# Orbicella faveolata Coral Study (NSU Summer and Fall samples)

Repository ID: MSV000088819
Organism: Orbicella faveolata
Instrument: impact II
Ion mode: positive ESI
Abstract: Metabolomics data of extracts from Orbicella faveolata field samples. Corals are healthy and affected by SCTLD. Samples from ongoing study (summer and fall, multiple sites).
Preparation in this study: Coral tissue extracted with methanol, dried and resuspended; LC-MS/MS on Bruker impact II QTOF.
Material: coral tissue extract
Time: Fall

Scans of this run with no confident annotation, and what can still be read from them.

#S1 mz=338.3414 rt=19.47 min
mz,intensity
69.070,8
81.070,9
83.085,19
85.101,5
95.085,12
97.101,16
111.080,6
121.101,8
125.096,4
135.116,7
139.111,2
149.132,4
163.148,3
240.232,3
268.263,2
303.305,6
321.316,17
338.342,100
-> A weak lead: FA 22:1 amide, C22H43NO, [M+H]+.
Peak assignments: m/z 69.070 C5H9+; m/z 81.070 C6H9+; m/z 83.085 C6H11+; m/z 85.101 C6H13+; m/z 95.085 C7H11+; m/z 97.101 C7H13+; m/z 111.080 C7H11O+; m/z 121.101 C9H13+; m/z 125.096 C8H13O+; m/z 135.116 C10H15+; m/z 139.111 C9H15O+ (C13H29N lost); m/z 149.132 C11H17+ (C11H27NO lost); m/z 163.148 C12H19+ (C10H25NO lost); m/z 240.232 C15H30NO+ (C7H14 lost); m/z 268.263 C17H34NO+ (C5H10 lost); m/z 338.342 precursor

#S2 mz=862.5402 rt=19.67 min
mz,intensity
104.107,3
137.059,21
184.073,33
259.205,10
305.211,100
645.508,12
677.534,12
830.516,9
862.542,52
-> Ion formula probably C44H81NO13P+.
Peak assignments: m/z 137.059 C8H9O2+; m/z 184.073 C5H15NO4P+; m/z 259.205 C18H27O+; m/z 305.211 C19H29O3+; m/z 645.508 C40H69O6+; m/z 677.534 C41H73O7+ (C3H8NO6P lost); m/z 830.516 C43H77NO12P+ (CH4O lost); m/z 862.542 precursor
Chance of each structure for C44H80NO13P [M+H]+: CCCCCCCCCCCCCCCCCC(=O)OCC(COP(=O)(O)OCC(N)C(=O)O)OC(=O)CCCCCCC1C(O)CC(=O)C1C=CC(O)CCCCC 7%; CCCCCCCCCCCCCCCCCC(=O)OC(COC(=O)CCCCCCC1C(=O)CC(O)C1C=CC(O)CCCCC)COP(=O)(O)OCC(N)C(=O)O 5%; something else 88%

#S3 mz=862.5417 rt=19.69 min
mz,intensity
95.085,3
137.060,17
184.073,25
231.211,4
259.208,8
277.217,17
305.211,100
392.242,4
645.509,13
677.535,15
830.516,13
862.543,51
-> Ion formula probably C44H81NO13P+.
Peak assignments: m/z 137.060 C8H9O2+; m/z 184.073 C5H15NO4P+; m/z 392.242 C22H34NO5+; m/z 677.535 C41H73O7+ (C3H8NO6P lost); m/z 830.516 C43H77NO12P+ (CH4O lost); m/z 862.543 precursor
Chance of each structure for C44H80NO13P [M+H]+: CCCCCCCCCCCCCCCCCC(=O)OCC(COP(=O)(O)OCC(N)C(=O)O)OC(=O)CCCCCCC1C(O)CC(=O)C1C=CC(O)CCCCC 7%; CCCCCCCCCCCCCCCCCC(=O)OC(COC(=O)CCCCCCC1C(=O)CC(O)C1C=CC(O)CCCCC)COP(=O)(O)OCC(N)C(=O)O 5%; something else 88%

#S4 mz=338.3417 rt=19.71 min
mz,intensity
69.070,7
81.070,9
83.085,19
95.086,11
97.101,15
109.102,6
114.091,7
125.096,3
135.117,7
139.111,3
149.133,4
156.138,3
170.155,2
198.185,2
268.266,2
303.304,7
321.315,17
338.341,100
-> A weak lead: FA 22:1 amide, C22H43NO, [M+H]+.
Peak assignments: m/z 69.070 C5H9+; m/z 81.070 C6H9+; m/z 83.085 C6H11+; m/z 95.086 C7H11+; m/z 97.101 C7H13+; m/z 109.102 C8H13+; m/z 114.091 C6H12NO+; m/z 125.096 C8H13O+; m/z 135.117 C10H15+; m/z 139.111 C9H15O+ (C13H29N lost); m/z 149.133 C11H17+ (C11H27NO lost); m/z 156.138 C9H18NO+ (C13H26 lost); m/z 198.185 C12H24NO+ (C10H20 lost); m/z 303.304 C22H39+ (H2O + NH3 lost); m/z 338.341 precursor

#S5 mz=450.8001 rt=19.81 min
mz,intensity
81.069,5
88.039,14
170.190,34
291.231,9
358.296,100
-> Fragments with one fitting formula: 170.190 C11H24N+, 88.039 C3H6NO2+.

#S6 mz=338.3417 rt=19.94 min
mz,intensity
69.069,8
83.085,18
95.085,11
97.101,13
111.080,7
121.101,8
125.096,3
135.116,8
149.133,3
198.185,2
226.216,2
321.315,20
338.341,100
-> A weak lead: FA 22:1 amide, C22H43NO, [M+H]+.
Peak assignments: m/z 69.069 C5H9+; m/z 83.085 C6H11+; m/z 95.085 C7H11+; m/z 97.101 C7H13+; m/z 111.080 C7H11O+; m/z 121.101 C9H13+; m/z 125.096 C8H13O+; m/z 135.116 C10H15+; m/z 149.133 C11H17+ (C11H27NO lost); m/z 198.185 C12H24NO+ (C10H20 lost); m/z 226.216 C14H28NO+ (C8H16 lost); m/z 321.315 C22H41O+ (NH3 lost); m/z 338.341 precursor

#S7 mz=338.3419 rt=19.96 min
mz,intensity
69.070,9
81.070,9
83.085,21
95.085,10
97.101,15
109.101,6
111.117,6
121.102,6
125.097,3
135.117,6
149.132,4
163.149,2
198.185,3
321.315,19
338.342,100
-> A weak lead: FA 22:1 amide, C22H43NO, [M+H]+.
Peak assignments: m/z 69.070 C5H9+; m/z 81.070 C6H9+; m/z 83.085 C6H11+; m/z 95.085 C7H11+; m/z 97.101 C7H13+; m/z 109.101 C8H13+; m/z 111.117 C8H15+; m/z 125.097 C8H13O+; m/z 135.117 C10H15+; m/z 149.132 C11H17+ (C11H27NO lost); m/z 198.185 C12H24NO+ (C10H20 lost); m/z 321.315 C22H41O+ (NH3 lost); m/z 338.342 precursor

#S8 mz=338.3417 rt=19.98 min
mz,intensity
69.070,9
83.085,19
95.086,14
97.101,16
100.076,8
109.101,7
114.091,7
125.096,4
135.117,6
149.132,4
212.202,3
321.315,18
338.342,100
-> A weak lead: FA 22:1 amide, C22H43NO, [M+H]+.
Peak assignments: m/z 69.070 C5H9+; m/z 83.085 C6H11+; m/z 95.086 C7H11+; m/z 97.101 C7H13+; m/z 100.076 C5H10NO+; m/z 109.101 C8H13+; m/z 114.091 C6H12NO+; m/z 125.096 C8H13O+; m/z 135.117 C10H15+; m/z 149.132 C11H17+ (C11H27NO lost); m/z 338.342 precursor

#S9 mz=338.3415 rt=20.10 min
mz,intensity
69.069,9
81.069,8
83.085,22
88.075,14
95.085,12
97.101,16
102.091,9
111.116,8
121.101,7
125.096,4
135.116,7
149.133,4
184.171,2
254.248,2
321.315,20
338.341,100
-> A weak lead: FA 22:1 amide, C22H43NO, [M+H]+.
Peak assignments: m/z 69.069 C5H9+; m/z 81.069 C6H9+; m/z 83.085 C6H11+; m/z 88.075 C4H10NO+; m/z 95.085 C7H11+; m/z 97.101 C7H13+; m/z 102.091 C5H12NO+; m/z 111.116 C8H15+; m/z 121.101 C9H13+; m/z 125.096 C8H13O+; m/z 135.116 C10H15+; m/z 149.133 C11H17+ (C11H27NO lost); m/z 254.248 C16H32NO+ (C6H12 lost); m/z 338.341 precursor

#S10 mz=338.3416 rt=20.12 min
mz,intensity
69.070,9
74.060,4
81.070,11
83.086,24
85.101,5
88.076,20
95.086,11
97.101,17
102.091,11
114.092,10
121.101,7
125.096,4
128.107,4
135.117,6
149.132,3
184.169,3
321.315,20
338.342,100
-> A weak lead: FA 22:1 amide, C22H43NO, [M+H]+.
Peak assignments: m/z 69.070 C5H9+; m/z 74.060 C3H8NO+; m/z 81.070 C6H9+; m/z 83.086 C6H11+; m/z 85.101 C6H13+; m/z 88.076 C4H10NO+; m/z 95.086 C7H11+; m/z 97.101 C7H13+; m/z 102.091 C5H12NO+; m/z 114.092 C6H12NO+; m/z 121.101 C9H13+; m/z 125.096 C8H13O+; m/z 128.107 C7H14NO+; m/z 135.117 C10H15+; m/z 149.132 C11H17+ (C11H27NO lost); m/z 184.169 C11H22NO+ (C11H22 lost); m/z 321.315 C22H41O+ (NH3 lost); m/z 338.342 precursor

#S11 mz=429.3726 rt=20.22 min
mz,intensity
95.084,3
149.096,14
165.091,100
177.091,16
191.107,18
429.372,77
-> Ion formula probably C29H49O2+.
Peak assignments: m/z 149.096 C10H13O+; m/z 165.091 C10H13O2+; m/z 177.091 C11H13O2+; m/z 191.107 C12H15O2+; m/z 429.372 precursor

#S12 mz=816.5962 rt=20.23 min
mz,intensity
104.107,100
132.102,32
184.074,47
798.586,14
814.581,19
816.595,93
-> Losses from the precursor: H2O to 798.586. Fragments with one fitting formula: 132.102 C6H14NO2+, 104.107 C5H14NO+. Possible markers: 104.107 (choline).

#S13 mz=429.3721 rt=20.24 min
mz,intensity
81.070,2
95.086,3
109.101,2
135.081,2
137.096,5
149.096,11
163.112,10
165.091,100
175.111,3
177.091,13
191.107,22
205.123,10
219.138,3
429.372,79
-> Ion formula probably C29H49O2+.
Peak assignments: m/z 137.096 C9H13O+; m/z 149.096 C10H13O+; m/z 163.112 C11H15O+; m/z 165.091 C10H13O2+; m/z 177.091 C11H13O2+; m/z 191.107 C12H15O2+; m/z 429.372 precursor
Chance of each structure: Cc1c(C)c2c(c(C)c1O)C=CC(C)(CCCC(C)CCCC(C)CCCC(C)C)O2 as [M+H]+ 30%; Tocopherylquinone, CC1=C(C)C(=O)C(CCC(C)(O)CCCC(C)CCCC(C)CCCC(C)C)=C(C)C1=O as [M+H-H2O]+ 7%; something else 63%

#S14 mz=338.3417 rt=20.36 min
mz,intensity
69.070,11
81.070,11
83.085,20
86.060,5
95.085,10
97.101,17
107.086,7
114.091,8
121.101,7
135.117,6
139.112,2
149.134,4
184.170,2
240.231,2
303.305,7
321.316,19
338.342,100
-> A weak lead: FA 22:1 amide, C22H43NO, [M+H]+.
Peak assignments: m/z 69.070 C5H9+; m/z 81.070 C6H9+; m/z 83.085 C6H11+; m/z 86.060 C4H8NO+; m/z 95.085 C7H11+; m/z 97.101 C7H13+; m/z 107.086 C8H11+; m/z 114.091 C6H12NO+; m/z 121.101 C9H13+; m/z 135.117 C10H15+; m/z 139.112 C9H15O+ (C13H29N lost); m/z 240.231 C15H30NO+ (C7H14 lost); m/z 338.342 precursor

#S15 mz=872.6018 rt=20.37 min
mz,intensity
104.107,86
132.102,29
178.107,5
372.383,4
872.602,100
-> Ion formula probably C54H82NO8+.
Peak assignments: m/z 104.107 C5H14NO+; m/z 132.102 C6H14NO2+; m/z 178.107 C7H16NO4+; m/z 372.383 C23H50NO2+; m/z 872.602 precursor

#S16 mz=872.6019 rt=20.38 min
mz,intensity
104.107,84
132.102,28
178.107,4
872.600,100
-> Ion formula probably C54H82NO8+.
Peak assignments: m/z 104.107 C5H14NO+; m/z 132.102 C6H14NO2+; m/z 178.107 C7H16NO4+; m/z 872.600 precursor

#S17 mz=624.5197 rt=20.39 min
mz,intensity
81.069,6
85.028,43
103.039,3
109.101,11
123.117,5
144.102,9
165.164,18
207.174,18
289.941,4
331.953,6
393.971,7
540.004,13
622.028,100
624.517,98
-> Fragments with one fitting formula: 165.164 C12H21+, 144.102 C7H14NO2+, 109.101 C8H13+, 85.028 C4H5O2+, 81.069 C6H9+.

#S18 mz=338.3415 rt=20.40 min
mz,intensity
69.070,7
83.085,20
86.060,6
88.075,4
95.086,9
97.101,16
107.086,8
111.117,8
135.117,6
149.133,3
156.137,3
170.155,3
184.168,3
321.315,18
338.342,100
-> A weak lead: FA 22:1 amide, C22H43NO, [M+H]+.
Peak assignments: m/z 69.070 C5H9+; m/z 83.085 C6H11+; m/z 86.060 C4H8NO+; m/z 88.075 C4H10NO+; m/z 95.086 C7H11+; m/z 97.101 C7H13+; m/z 107.086 C8H11+; m/z 111.117 C8H15+; m/z 135.117 C10H15+; m/z 149.133 C11H17+ (C11H27NO lost); m/z 156.137 C9H18NO+ (C13H26 lost); m/z 184.168 C11H22NO+ (C11H22 lost); m/z 338.342 precursor

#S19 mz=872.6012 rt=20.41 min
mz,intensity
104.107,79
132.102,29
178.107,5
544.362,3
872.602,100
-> Ion formula probably C54H82NO8+.
Peak assignments: m/z 104.107 C5H14NO+; m/z 132.102 C6H14NO2+; m/z 178.107 C7H16NO4+; m/z 872.602 precursor

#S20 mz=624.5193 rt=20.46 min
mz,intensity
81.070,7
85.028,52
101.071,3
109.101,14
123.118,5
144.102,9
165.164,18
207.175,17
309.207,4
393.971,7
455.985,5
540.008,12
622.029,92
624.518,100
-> Fragments with one fitting formula: 144.102 C7H14NO2+, 85.028 C4H5O2+, 81.070 C6H9+.

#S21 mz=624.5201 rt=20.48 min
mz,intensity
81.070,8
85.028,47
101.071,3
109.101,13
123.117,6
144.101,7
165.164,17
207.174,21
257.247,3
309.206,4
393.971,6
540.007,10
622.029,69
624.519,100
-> Fragments with one fitting formula: 144.101 C7H14NO2+, 109.101 C8H13+, 85.028 C4H5O2+, 81.070 C6H9+.

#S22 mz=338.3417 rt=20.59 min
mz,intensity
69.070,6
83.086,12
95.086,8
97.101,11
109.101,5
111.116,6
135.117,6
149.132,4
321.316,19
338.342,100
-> Ion formula C22H44NO+; adduct and structure open. Likely class: Fatty Acyls.
Peak assignments: m/z 69.070 C5H9+; m/z 83.086 C6H11+; m/z 95.086 C7H11+; m/z 97.101 C7H13+; m/z 109.101 C8H13+; m/z 111.116 C8H15+; m/z 135.117 C10H15+; m/z 149.132 C11H17+ (C11H27NO lost); m/z 338.342 precursor

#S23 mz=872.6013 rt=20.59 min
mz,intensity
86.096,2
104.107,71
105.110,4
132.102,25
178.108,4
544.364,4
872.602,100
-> Ion formula probably C54H82NO8+.
Peak assignments: m/z 104.107 C5H14NO+; m/z 132.102 C6H14NO2+; m/z 178.108 C7H16NO4+; m/z 872.602 precursor

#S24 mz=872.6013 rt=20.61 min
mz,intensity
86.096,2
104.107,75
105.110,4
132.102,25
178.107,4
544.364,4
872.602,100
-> Ion formula probably C54H82NO8+.
Peak assignments: m/z 104.107 C5H14NO+; m/z 132.102 C6H14NO2+; m/z 178.107 C7H16NO4+; m/z 872.602 precursor

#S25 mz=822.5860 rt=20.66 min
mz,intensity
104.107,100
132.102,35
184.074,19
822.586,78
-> Ion formula probably C50H80NO8+.
Peak assignments: m/z 104.107 C5H14NO+; m/z 132.102 C6H14NO2+; m/z 822.586 precursor
